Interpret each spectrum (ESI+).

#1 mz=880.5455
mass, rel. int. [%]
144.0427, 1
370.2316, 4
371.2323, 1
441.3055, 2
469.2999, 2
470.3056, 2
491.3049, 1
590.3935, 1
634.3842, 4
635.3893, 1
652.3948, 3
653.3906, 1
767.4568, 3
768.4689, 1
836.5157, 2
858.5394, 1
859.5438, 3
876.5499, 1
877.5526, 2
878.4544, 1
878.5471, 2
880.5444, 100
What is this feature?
Unassigned. Retention time: 3.6 min.

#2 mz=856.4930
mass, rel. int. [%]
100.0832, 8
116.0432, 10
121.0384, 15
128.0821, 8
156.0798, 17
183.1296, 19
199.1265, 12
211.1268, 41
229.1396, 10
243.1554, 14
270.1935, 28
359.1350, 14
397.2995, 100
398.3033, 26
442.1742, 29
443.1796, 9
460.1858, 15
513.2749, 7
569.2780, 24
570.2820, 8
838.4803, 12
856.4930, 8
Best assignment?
Mass differences fit H2O to 838.4803. By mass alone: 128.0821 C5H10N3O+. Retention time: 3.0 min.

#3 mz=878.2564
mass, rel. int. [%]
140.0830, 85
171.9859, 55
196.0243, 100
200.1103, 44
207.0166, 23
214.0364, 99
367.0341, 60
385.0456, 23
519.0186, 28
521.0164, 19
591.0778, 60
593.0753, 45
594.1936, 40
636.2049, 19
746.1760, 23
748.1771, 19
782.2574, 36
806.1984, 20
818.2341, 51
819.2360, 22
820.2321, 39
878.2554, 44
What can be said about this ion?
Mass differences fit C2H4O2 to 818.2341. Retention time: 2.7 min.

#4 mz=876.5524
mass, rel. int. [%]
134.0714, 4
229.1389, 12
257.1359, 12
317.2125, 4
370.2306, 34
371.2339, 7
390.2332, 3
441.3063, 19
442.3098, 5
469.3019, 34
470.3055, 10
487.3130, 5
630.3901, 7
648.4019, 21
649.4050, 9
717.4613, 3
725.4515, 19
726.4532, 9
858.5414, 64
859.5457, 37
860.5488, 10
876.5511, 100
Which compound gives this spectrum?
Mass differences fit H2O to 858.5414. By mass alone: 134.0714 C7H8N3+. Retention time: 2.9 min.

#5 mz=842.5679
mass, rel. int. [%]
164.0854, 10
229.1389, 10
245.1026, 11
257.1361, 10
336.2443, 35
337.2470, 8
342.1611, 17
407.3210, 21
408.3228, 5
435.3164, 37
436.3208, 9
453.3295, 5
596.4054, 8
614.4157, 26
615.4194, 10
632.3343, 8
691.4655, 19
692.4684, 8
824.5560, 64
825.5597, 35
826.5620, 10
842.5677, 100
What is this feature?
Mass differences fit H2O to 824.5560. Retention time: 3.1 min.

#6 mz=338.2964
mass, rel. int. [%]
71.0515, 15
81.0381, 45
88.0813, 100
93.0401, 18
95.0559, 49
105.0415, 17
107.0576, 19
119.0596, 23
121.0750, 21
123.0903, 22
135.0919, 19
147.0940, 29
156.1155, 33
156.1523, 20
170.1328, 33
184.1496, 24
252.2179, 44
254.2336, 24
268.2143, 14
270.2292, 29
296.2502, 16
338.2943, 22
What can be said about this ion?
By mass alone: 135.0919 C8H11N2+. Retention time: 3.1 min.

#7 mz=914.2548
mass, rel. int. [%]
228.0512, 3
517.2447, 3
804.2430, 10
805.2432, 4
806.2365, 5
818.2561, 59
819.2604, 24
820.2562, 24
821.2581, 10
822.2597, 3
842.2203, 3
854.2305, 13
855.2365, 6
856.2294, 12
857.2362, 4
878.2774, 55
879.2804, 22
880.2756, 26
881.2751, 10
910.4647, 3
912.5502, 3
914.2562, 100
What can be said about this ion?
Mass differences fit HCl to 878.2774, C2H4O2 to 854.2305. Retention time: 3.1 min.

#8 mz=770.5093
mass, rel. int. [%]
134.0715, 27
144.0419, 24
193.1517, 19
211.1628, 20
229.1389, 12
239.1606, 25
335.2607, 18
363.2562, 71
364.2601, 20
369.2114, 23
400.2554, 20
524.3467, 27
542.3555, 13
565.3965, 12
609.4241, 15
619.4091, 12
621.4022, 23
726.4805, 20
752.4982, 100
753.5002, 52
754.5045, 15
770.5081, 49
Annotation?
Mass differences fit H2O to 752.4982. By mass alone: 134.0715 C7H8N3+. Retention time: 2.8 min.

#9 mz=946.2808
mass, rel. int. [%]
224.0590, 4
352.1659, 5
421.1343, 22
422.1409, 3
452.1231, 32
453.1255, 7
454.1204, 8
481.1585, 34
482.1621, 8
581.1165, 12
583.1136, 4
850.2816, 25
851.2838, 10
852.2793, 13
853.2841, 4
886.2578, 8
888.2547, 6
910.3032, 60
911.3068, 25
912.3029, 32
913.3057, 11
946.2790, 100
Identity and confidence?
Mass differences fit HCl to 910.3032, C2H4O2 to 886.2578. Retention time: 2.8 min.

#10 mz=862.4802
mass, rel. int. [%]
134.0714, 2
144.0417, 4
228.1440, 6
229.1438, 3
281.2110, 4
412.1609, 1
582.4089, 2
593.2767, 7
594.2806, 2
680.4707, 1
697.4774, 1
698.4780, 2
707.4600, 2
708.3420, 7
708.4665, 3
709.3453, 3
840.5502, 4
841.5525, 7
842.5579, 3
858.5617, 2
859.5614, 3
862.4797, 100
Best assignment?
Tentative composition C45H69N5NaO8S+. A better scan would help confirm this. Retention time: 3.5 min.
Peak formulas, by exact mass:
862.4797 C45H69N5NaO8S+ (precursor)
593.2767 C30H42N4NaO5S+
281.2110 C17H29O3+
229.1438 C12H21O4+
144.0417 C7H7NNaO+
134.0714 C7H8N3+

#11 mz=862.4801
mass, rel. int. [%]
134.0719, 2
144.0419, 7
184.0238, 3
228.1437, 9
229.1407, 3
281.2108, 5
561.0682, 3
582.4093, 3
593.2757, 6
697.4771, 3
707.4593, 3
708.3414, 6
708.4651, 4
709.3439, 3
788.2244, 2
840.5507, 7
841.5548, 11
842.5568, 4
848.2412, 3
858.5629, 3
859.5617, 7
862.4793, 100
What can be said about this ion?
Tentative composition C45H69N5NaO8S+. A better scan would help confirm this. Retention time: 3.5 min.
Peak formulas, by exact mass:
862.4793 C45H69N5NaO8S+ (precursor)
593.2757 C30H42N4NaO5S+
281.2108 C17H29O3+
229.1407 C10H22NaO4+
228.1437 C7H19N5NaO2+
144.0419 C7H7NNaO+
134.0719 C7H8N3+

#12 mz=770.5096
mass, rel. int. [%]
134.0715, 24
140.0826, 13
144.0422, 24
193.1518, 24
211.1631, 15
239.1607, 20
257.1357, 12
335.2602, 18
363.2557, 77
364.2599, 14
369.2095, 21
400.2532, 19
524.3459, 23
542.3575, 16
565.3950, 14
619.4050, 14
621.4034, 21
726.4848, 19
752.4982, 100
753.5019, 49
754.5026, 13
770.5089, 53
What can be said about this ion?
Mass differences fit H2O to 752.4982. By mass alone: 134.0715 C7H8N3+. Retention time: 2.8 min.

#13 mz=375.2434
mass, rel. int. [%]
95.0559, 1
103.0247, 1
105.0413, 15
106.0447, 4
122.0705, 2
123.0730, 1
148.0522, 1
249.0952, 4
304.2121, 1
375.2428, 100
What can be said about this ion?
Candidate ion formulas, none certain: C17H35N4O3S+ (score 0.11, explains 55%). Retention time: 3.2 min.

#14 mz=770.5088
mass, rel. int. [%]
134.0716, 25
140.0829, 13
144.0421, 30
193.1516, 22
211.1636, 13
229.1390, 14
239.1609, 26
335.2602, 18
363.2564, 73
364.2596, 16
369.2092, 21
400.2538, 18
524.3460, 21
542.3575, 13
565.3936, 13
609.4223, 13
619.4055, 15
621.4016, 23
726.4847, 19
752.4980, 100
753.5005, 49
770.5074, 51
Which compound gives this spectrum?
Mass differences fit H2O to 752.4980. By mass alone: 134.0716 C7H8N3+. Retention time: 2.9 min.

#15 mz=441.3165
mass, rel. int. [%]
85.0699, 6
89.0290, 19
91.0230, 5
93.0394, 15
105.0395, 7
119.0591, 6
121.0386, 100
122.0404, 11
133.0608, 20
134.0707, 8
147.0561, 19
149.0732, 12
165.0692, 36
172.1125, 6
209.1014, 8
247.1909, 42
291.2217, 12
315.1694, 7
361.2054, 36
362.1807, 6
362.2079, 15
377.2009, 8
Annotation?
By mass alone: 172.1125 C12H14N+, 134.0707 C7H8N3+. Retention time: 3.4 min.

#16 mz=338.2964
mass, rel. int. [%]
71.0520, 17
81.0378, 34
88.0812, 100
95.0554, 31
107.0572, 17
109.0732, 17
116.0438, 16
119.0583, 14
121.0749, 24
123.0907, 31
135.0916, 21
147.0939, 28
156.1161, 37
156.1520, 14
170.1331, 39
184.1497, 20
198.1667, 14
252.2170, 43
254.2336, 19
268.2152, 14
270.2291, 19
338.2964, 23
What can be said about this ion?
By mass alone: 135.0916 C8H11N2+. Retention time: 3.2 min.

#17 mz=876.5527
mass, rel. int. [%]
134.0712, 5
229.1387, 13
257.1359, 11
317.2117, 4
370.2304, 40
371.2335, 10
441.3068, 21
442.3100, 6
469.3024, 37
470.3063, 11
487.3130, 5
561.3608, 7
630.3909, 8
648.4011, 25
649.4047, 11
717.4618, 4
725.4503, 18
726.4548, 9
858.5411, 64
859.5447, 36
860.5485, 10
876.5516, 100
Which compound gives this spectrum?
Mass differences fit H2O to 858.5411. By mass alone: 134.0712 C7H8N3+. Retention time: 3.0 min.

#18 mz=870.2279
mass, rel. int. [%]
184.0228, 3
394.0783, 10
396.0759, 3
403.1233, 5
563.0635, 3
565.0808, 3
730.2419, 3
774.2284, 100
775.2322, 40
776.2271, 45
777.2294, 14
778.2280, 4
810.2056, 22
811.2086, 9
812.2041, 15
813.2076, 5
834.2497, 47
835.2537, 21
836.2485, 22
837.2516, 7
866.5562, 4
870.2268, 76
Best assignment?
Mass differences fit HCl to 834.2497, C2H4O2 to 810.2056. Retention time: 3.5 min.

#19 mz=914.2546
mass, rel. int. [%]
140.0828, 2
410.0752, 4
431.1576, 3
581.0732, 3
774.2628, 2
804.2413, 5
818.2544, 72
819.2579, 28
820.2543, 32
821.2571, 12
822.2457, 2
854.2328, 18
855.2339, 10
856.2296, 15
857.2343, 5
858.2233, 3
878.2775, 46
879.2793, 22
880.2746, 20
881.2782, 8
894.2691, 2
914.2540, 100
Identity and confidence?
Mass differences fit HCl to 878.2775, C2H4O2 to 854.2328. Retention time: 3.1 min.

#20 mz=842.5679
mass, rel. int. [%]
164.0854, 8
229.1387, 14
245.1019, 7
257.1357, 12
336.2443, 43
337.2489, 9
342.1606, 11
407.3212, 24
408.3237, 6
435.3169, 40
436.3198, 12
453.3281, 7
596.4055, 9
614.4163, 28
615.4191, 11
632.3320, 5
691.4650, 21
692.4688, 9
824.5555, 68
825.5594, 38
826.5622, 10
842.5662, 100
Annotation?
Mass differences fit H2O to 824.5555. Retention time: 3.0 min.

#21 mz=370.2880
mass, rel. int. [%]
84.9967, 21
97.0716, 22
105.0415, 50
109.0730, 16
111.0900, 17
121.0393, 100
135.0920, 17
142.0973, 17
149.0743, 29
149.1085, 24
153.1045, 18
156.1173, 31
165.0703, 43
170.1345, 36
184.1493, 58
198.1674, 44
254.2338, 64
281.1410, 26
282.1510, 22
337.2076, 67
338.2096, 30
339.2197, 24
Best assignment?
By mass alone: 165.0703 C13H9+, 142.0973 C6H12N3O+, 135.0920 C8H11N2+. Retention time: 3.4 min.

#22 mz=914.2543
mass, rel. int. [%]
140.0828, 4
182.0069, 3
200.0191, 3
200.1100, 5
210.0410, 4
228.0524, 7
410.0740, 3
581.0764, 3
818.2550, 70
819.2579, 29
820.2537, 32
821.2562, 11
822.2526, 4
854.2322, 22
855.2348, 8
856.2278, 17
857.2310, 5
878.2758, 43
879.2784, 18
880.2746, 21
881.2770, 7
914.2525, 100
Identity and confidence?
Mass differences fit HCl to 878.2758, C2H4O2 to 854.2322. Retention time: 3.1 min.

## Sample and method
Source: Lyngbya sp.
MS platform: impact HD
Sample metadata: extract: dichloromethane-methanol (2:1); material: cyanobacterial biomass; setting: Puerto Rico
Data set: Moorena bouillonii extracts
